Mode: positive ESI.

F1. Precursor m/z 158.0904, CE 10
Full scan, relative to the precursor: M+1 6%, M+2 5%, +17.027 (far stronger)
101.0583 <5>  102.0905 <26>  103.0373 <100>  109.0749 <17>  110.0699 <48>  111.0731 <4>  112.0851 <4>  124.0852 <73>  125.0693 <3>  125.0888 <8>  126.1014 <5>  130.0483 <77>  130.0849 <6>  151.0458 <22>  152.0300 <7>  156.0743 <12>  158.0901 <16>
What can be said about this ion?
Best ion formula, uncertain: C6H12N3O2+. May be an in-source fragment. Retention 7.4 min.

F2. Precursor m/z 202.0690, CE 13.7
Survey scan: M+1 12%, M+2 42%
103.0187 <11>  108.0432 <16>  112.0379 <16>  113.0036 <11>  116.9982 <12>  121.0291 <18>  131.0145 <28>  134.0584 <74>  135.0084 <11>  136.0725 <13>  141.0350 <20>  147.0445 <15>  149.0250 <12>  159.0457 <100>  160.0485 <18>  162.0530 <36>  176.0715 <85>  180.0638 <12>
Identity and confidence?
Best ion formula, uncertain: C8H12NO5+. May be an in-source fragment. Some main peaks are unassigned, so the spectrum may be mixed. Retention 8.1 min.

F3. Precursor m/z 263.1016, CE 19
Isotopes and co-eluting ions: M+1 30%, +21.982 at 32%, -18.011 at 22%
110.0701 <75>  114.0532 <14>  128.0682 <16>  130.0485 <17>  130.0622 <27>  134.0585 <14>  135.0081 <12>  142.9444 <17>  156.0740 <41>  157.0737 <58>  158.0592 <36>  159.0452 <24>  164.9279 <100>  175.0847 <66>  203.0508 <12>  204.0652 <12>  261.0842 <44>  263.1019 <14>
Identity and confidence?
Fragments with one fitting formula: 130.0485 C5H8NO3+, 114.0532 C5H8NO2+, 110.0701 C5H8N3+. Possible markers: 110.0701 (histidine immonium). Retention 8.6 min.

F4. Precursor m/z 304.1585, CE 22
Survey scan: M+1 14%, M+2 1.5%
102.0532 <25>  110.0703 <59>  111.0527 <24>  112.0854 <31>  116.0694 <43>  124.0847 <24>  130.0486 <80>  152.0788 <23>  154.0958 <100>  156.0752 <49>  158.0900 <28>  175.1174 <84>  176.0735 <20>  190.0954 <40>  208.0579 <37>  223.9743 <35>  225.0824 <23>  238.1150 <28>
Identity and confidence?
Neutral losses: C5H7NO3 to 175.1174. Fragments with one fitting formula: 156.0752 C6H10N3O2+, 154.0958 C7H12N3O+, 112.0854 C5H10N3+, 102.0532 C4H8NO2+. Retention 9.2 min.

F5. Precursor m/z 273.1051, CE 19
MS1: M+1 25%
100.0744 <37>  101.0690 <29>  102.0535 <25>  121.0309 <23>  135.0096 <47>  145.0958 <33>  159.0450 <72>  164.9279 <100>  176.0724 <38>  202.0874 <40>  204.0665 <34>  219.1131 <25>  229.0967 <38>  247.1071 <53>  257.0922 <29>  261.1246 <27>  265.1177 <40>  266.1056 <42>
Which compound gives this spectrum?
Fragments with one fitting formula: 145.0958 C6H13N2O2+, 102.0535 C4H8NO2+. Retention 9.8 min.

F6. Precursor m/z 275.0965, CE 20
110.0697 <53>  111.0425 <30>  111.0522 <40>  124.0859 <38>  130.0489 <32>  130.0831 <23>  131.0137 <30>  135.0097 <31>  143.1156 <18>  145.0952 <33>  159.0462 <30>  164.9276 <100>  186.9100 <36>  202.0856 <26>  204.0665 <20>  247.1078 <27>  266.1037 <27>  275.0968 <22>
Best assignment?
Fragments with one fitting formula: 145.0952 C6H13N2O2+, 130.0489 C5H8NO3+, 110.0697 C5H8N3+. Possible markers: 110.0697 (histidine immonium). Retention 9.0 min.

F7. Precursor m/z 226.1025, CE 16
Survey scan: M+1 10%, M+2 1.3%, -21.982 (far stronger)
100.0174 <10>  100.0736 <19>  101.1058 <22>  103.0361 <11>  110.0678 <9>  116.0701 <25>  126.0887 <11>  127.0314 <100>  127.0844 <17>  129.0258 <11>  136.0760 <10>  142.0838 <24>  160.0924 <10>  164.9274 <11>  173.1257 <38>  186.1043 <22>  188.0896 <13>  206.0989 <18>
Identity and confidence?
Best ion formula, uncertain: C9H17NNaO4+. This ion alone may not settle the call. Some main peaks are unassigned, so the spectrum may be mixed. Retention 6.8 min.

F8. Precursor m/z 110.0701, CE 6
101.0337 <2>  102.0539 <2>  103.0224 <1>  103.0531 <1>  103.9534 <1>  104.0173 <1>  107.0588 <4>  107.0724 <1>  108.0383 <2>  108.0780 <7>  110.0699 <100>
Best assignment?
Best ion formula, uncertain: C5H8N3+. This scan alone may not settle the call. Retention 10.8 min.

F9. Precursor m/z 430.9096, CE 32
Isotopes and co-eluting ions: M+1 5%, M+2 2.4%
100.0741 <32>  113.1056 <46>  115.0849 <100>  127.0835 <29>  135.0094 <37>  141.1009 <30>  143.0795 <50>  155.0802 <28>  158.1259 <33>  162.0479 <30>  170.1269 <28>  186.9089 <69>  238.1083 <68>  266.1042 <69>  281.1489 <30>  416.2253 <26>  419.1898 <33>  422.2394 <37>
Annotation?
Fragments with one fitting formula: 170.1269 C8H16N3O+, 143.0795 C6H11N2O2+, 115.0849 C5H11N2O+, 113.1056 C6H13N2+. Retention 6.8 min.

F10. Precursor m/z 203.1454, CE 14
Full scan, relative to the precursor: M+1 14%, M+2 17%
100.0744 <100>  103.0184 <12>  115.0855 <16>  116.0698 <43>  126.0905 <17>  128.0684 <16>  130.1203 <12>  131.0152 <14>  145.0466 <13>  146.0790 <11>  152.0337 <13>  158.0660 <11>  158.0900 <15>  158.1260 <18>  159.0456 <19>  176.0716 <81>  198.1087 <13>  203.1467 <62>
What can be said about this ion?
Unknown. Retention 7.2 min.

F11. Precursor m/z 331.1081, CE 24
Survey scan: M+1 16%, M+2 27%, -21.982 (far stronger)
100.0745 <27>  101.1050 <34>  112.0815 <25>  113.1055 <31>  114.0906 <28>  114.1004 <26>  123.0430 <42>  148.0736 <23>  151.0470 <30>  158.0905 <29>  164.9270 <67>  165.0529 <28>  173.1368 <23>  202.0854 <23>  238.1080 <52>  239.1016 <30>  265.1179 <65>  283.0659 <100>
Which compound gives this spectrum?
The ion is C11H20N2NaO8+. This ion alone may not settle the call. Retention 8.0 min.

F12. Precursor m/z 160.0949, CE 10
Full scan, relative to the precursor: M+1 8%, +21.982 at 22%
102.0901 <25>[C5H12NO+ (C2H2O2 lost)]  103.0378 <100>[C4H7O3+ (C3H7N lost)]  160.0949 <13>[C7H14NO3+ (precursor)]
Annotation?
Likely formula C7H13NO3 ([M+H]+, ion C7H14NO3+). (p = 0.85). Retention 6.9 min.

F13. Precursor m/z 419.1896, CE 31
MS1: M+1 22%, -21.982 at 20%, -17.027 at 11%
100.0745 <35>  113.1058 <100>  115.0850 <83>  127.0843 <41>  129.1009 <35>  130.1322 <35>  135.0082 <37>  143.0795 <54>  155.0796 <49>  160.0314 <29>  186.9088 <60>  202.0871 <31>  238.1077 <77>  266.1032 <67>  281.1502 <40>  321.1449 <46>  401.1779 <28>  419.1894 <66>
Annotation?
Neutral losses: H2O to 401.1779. Fragments with one fitting formula: 143.0795 C6H11N2O2+, 130.1322 C6H16N3+, 115.0850 C5H11N2O+, 113.1058 C6H13N2+. Retention 6.8 min.

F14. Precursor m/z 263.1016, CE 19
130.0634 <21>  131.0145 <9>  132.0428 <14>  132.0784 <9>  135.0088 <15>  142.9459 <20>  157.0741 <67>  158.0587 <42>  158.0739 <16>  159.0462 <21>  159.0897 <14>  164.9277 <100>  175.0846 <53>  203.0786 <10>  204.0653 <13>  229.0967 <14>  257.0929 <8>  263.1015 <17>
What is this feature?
Fragments with one fitting formula: 159.0897 C10H11N2+, 157.0741 C10H9N2+, 130.0634 C9H8N+. Possible markers: 130.0634 (indole methylene). The spectrum may be mixed. Retention 10.5 min.

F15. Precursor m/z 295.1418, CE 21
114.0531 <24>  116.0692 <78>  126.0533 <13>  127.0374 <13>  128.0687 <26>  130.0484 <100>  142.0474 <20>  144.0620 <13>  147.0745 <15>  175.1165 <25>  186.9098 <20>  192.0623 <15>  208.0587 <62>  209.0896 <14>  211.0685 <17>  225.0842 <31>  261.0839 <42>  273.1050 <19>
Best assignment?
Fragments with one fitting formula: 147.0745 C5H11N2O3+, 130.0484 C5H8NO3+, 116.0692 C5H10NO2+, 114.0531 C5H8NO2+. Retention 8.3 min.

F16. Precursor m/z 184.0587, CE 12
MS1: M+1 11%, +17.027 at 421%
103.0187 <4>  110.0597 <4>  114.0519 <5>  116.9982 <3>  119.0144 <8>  130.0482 <100>[C5H8NO3+ (C3H2O lost)]  131.0133 <5>  131.0517 <8>  133.0298 <9>  135.0092 <30>  135.0414 <4>  136.0741 <4>  144.1105 <3>  146.0576 <5>  149.0232 <4>  152.0800 <3>  159.0460 <5>  184.0575 <11>[C8H10NO4+ (precursor)]
Annotation?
Best ion formula, uncertain: C8H10NO4+. This scan alone may not settle the call. (p = 0.80). Retention 8.4 min.

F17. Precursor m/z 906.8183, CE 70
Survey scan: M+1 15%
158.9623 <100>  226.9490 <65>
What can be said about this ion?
Probably not a sample metabolite as such: salt cluster ion, C13H13O26Na14+. (p = 0.78). Retention 6.0 min.

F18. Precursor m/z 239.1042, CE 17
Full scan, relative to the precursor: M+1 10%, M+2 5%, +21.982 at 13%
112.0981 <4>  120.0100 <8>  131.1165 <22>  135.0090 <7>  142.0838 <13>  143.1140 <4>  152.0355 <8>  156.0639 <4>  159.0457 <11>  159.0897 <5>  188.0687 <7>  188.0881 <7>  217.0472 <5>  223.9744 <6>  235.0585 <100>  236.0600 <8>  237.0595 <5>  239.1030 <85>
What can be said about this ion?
The ion is C8H19N2O4S+. Retention 9.8 min.

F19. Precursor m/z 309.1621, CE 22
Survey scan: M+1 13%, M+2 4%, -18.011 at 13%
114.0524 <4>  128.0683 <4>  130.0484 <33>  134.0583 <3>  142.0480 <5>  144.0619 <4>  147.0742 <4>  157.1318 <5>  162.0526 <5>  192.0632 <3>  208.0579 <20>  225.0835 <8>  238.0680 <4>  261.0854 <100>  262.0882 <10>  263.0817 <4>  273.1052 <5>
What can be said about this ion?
Unassigned. Retention 7.9 min.

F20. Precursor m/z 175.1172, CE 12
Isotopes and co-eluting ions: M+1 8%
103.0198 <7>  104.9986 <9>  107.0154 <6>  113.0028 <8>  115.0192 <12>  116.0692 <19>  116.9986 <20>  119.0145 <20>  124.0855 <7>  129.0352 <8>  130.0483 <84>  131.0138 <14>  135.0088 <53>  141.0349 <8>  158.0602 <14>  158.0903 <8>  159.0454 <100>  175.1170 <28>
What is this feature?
Best ion formula, uncertain: C6H15N4O2+. Some main peaks are unassigned, so the spectrum may be mixed. Retention 9.9 min.

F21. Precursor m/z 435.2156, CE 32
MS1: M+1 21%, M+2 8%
113.1054 <14>[C6H13N2+]  115.0853 <12>[C5H11N2O+]  130.0480 <42>[C5H8NO3+]  135.0087 <12>  143.0796 <16>[C6H11N2O2+]  147.0746 <100>[C5H11N2O3+]  155.0781 <13>[C5H9N5O+•]  164.9278 <39>  169.0953 <15>[C8H13N2O2+]  184.0577 <36>[C6H8N4O3+•]  186.9094 <24>  201.0839 <11>[C6H11N5O3+•]  218.1113 <17>[C8H16N3O4+]  223.0728 <18>  238.1066 <16>  262.0749 <34>[C7H12N5O6+ (C9H19NO2 lost)]  266.1017 <10>  288.8569 <17>
Best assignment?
Best ion formula, uncertain: C16H31N6O8+. This ion alone may not settle the call. (p = 0.67). Retention 8.4 min.

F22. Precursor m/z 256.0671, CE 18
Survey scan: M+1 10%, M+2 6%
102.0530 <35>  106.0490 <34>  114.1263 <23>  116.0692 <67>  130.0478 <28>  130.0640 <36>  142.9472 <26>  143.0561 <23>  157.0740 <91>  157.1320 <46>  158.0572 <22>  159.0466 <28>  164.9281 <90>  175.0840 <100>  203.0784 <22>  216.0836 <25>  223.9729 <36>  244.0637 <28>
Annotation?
Best ion formula, uncertain: C8H15KN3O4+. This ion alone may not settle the call. Some main peaks are unassigned, so the spectrum may be mixed. Retention 8.4 min.

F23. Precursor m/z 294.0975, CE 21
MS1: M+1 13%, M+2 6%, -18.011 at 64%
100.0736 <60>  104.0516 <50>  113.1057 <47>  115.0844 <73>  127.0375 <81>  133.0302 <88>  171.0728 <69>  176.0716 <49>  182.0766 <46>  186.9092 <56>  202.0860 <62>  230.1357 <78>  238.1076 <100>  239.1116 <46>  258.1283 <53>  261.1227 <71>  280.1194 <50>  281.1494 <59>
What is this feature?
Fragments with one fitting formula: 113.1057 C6H13N2+. Retention 7.3 min.

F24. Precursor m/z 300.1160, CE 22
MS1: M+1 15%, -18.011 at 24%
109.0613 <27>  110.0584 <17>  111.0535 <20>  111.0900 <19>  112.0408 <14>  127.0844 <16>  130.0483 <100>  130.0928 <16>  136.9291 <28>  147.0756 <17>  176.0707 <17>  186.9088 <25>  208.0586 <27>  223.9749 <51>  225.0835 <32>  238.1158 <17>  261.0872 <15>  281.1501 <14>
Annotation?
Neutral losses: C2H5NO2 to 225.0835. Fragments with one fitting formula: 130.0483 C5H8NO3+, 111.0900 C6H11N2+, 111.0535 C5H7N2O+. Retention 8.9 min.

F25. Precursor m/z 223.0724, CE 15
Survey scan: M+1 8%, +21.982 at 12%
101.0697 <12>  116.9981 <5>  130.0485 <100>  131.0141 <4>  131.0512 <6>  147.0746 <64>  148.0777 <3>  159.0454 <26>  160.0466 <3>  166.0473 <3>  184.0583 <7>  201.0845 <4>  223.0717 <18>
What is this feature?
Fragments with one fitting formula: 147.0746 C5H11N2O3+, 130.0485 C5H8NO3+, 101.0697 C4H9N2O+. Ranked ion formulas (unconfirmed): C7H15N2O4S+ (74% of fragment height). Retention 8.5 min.

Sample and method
Sample origin: Homo sapiens
Instrument: Agilent 6550 QTOF
This injection: material: follicular fluid; clinical group: unexplained infertility; method: HILIC positive mode; fertility status: UI; sample source: Follicular fluid
Dataset: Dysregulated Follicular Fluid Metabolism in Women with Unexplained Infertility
